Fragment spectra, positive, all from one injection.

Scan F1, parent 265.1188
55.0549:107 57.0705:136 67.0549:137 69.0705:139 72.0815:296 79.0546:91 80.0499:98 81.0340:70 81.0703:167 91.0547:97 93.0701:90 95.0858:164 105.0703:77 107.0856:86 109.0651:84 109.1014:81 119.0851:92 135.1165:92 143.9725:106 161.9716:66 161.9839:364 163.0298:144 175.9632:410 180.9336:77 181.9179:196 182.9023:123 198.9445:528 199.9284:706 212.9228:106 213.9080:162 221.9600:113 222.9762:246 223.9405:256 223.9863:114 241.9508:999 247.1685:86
The ion is C13H17N2O4+. A better scan would help confirm this. Some main peaks are unassigned, so the spectrum may be mixed. Retention time: 63 s.

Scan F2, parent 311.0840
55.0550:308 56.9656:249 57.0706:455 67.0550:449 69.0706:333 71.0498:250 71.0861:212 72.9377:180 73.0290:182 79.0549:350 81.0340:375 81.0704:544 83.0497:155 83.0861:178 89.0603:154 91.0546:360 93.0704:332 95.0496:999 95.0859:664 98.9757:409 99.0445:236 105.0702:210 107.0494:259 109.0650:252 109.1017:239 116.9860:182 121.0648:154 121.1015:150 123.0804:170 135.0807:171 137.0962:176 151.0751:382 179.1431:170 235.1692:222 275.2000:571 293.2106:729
Small ions: 109.1017 C8H13+, 105.0702 C8H9+, 95.0859 C7H11+, 93.0704 C7H9+, 91.0546 C7H7+, 89.0603 C4H9O2+, 83.0861 C6H11+, 81.0704 C6H9+, 79.0549 C6H7+, 73.0290 C3H5O2+, 71.0861 C5H11+, 71.0498 C4H7O+, 69.0706 C5H9+, 67.0550 C5H7+, 57.0706 C4H9+, 55.0550 C4H7+. Often a marker: 91.0546 (benzyl or tropylium), 89.0603 (polyethylene glycol unit); isomers are possible. Retention time: 13 s.

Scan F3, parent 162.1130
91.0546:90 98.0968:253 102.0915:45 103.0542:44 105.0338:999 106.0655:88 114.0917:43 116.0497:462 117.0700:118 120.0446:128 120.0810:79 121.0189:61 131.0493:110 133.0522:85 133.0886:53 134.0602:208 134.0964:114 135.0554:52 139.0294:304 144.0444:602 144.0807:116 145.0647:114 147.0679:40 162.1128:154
The ion is C7H16NO3+. A better scan would help confirm this. Retention time: 47 s.

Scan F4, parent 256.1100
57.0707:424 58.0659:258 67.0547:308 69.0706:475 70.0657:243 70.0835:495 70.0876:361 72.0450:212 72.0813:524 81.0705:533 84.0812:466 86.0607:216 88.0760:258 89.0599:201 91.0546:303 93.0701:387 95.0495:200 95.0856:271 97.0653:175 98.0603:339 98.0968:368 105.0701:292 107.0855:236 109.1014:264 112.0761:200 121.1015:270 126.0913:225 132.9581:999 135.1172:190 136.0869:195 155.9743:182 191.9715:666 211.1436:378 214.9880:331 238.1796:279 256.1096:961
Likely inorganic or metal-containing ion. A better scan would help confirm this. Estimated probability 0.69. Retention time: 26 s.

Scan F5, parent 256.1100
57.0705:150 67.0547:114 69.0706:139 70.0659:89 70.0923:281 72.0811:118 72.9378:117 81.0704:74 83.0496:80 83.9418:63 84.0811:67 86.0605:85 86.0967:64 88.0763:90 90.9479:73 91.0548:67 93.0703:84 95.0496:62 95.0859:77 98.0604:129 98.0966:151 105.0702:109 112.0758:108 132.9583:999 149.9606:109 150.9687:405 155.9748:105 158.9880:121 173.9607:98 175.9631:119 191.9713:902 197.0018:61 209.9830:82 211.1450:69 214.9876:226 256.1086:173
Ion formula probably C13H19ClNO2+. The call may need more than this one scan. Some main peaks are unassigned, so the spectrum may be mixed. Retention time: 63 s.

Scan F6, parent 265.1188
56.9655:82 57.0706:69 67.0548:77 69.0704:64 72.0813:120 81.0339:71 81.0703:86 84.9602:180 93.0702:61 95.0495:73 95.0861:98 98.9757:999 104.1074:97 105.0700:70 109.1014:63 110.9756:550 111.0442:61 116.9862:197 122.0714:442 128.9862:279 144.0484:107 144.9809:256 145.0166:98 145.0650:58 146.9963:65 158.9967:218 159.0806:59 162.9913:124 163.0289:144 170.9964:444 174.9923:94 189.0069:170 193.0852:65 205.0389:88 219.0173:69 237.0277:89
Probably not a sample metabolite as such: calcium adduct ion, CaC7H21N4O4+. Estimated probability 0.87. Retention time: 15 s.

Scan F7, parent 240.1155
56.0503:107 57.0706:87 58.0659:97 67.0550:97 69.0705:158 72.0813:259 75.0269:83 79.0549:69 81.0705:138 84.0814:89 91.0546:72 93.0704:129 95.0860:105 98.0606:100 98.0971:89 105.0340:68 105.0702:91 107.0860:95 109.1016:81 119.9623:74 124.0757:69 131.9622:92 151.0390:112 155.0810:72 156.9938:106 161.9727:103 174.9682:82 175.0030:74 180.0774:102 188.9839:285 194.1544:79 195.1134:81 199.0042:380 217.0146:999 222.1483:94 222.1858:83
Small ions: 109.1016 C8H13+, 107.0860 C8H11+, 105.0702 C8H9+, 98.0971 C6H12N+, 95.0860 C7H11+, 93.0704 C7H9+, 91.0546 C7H7+, 84.0814 C5H10N+, 81.0705 C6H9+, 79.0549 C6H7+, 72.0813 C4H10N+, 69.0705 C5H9+, 67.0550 C5H7+, 58.0659 C3H8N+, 57.0706 C4H9+, 56.0503 C3H6N+. Retention time: 59 s.

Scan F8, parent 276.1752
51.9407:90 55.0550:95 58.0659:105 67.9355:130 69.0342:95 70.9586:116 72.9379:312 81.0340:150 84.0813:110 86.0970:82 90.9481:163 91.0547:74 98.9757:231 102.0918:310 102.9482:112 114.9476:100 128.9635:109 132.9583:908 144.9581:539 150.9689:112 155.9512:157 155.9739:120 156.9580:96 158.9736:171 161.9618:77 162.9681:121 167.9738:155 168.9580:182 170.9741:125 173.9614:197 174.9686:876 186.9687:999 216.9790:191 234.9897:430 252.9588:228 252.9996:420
Likely inorganic or metal-containing ion. Estimated probability 0.80. Retention time: 15 s.

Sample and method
Acquired on: Q Exactive Plus
Run type: blank
Method: positive mode, Q Exactive Plus
Title: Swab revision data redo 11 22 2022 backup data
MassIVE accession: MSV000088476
